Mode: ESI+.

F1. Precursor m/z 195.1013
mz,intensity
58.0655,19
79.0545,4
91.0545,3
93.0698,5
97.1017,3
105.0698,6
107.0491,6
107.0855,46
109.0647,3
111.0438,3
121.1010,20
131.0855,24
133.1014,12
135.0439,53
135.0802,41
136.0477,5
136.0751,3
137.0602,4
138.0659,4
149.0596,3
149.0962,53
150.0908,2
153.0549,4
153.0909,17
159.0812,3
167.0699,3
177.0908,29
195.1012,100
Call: C11H15O3+; most likely C11H14O3 as [M+H]+. No structure assigned. Elutes at 1.3 min.
Annotated peaks: 195.1012: C11H15O3+ (precursor) | 177.0908: C11H13O2+ (loss of H2O) | 167.0699: C9H11O3+ (loss of C2H4) | 159.0812: C11H11O+ (loss of 2 H2O) | 153.0909: C9H13O2+ (loss of C2H2O) | 153.0549: C8H9O3+ (loss of C3H6) | 149.0962: C10H13O+ (loss of CH2O2) | 149.0596: C9H9O2+ (loss of C2H6O) | 137.0602: C8H9O2+ (loss of C3H6O) | 135.0802: C9H11O+ (loss of C2H4O2) | 135.0439: C8H7O2+ (loss of C3H8O) | 133.1014: C10H13+ (loss of CH2O3) | 131.0855: C10H11+ (loss of CH2O2 + H2O) | 121.1010: C9H13+ (loss of C2H2O3) | 111.0438: C6H7O2+ (loss of C5H8O) | 109.0647: C7H9O+ (loss of C4H6O2) | 107.0855: C8H11+ (loss of C3H4O3) | 107.0491: C7H7O+ (loss of C4H8O2) | 105.0698: C8H9+ (loss of C3H6O3) | 97.1017: C7H13+ (loss of C4H2O3) | 93.0698: C7H9+ | 91.0545: C7H7+ | 79.0545: C6H7+
Possible structures for C11H14O3 [M+H]+ (probability): Galiellalactone, CC1C=C2C(=O)OC3CCC(C1)C23O (0.19) | Dehydrololiolide, (R)-, CC1(C)CC(=O)CC2(C)OC(=O)C=C12 (0.06) | 4a,5-dimethyl-4,5,6,7-tetrahydroisochromene-1,3-dione, CC1CCC=C2C(=O)OC(=O)CC21C (0.04) | 8-methyl-2-oxatricyclo[6.3.0.01,5]undecane-3,9-dione, CC12CCC3CC(=O)OC31CCC2=O (0.03) | other (0.68)

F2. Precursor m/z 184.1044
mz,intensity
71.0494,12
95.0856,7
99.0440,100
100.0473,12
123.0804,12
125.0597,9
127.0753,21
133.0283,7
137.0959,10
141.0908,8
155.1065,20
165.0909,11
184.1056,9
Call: The ion is C10H15O3+. What was isolated is the M+1 isotope of that ion. Elutes at 1.4 min.

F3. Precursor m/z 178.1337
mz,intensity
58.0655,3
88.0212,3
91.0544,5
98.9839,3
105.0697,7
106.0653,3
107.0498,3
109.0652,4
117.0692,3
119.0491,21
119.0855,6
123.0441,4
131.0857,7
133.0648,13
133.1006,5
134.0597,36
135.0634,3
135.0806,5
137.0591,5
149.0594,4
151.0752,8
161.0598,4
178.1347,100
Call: Ion formula probably C10H16N3+. A better scan would help confirm this. Elutes at 1.4 min.

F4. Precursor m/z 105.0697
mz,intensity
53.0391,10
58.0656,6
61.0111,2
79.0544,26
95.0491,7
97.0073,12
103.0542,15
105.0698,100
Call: The ion is C8H9+. Elutes at 1.4 min.

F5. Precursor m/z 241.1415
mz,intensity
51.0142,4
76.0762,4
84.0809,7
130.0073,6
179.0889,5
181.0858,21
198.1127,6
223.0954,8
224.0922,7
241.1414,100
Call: Low-mass fragments fit 84.0809 C5H10N+, 76.0762 C3H10NO+. Elutes at 1.5 min.

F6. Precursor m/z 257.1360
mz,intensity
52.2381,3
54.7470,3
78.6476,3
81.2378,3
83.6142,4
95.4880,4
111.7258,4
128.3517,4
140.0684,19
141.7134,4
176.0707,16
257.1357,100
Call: The ion is C11H22NaO5+. A better scan would help confirm this. Elutes at 1.5 min.

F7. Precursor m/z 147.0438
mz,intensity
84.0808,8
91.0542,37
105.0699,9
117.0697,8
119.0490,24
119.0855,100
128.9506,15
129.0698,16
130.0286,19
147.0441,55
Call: The ion is C9H7O2+. Elutes at 1.5 min.

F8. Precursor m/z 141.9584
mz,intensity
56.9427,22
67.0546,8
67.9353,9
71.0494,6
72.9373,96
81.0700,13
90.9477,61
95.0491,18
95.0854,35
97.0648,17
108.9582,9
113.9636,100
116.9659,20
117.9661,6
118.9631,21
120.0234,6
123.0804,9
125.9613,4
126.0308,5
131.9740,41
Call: Reads as inorganic or metal-containing ion. Elutes at 1.5 min.

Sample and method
Species: Homo sapiens
Instrument: Q Exactive
This injection: treatment: sleep restriction/sleep loss; method: C18 reverse phase, positive mode, Q Exactive; material: stool; time: visit 1; extract: ethanol-water (9:1)
Title: ONR Primary - Stool
